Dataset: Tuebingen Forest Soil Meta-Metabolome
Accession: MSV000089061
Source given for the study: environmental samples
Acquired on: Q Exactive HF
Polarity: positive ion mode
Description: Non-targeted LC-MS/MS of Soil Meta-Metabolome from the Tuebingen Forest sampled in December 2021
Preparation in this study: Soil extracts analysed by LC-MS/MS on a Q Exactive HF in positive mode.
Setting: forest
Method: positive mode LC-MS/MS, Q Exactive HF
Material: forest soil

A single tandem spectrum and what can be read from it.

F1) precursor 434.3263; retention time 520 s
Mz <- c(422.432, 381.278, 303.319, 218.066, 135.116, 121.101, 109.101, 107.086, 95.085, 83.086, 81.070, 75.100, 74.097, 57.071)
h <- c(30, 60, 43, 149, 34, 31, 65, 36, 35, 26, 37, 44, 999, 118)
ann <- c(NA, NA, NA, NA, NA, NA, "C8H13+", NA, NA, NA, NA, NA, "C4H12N+", "C4H9+")
Annotation: Tentative composition C26H44NO4+. Confidence 0.53.
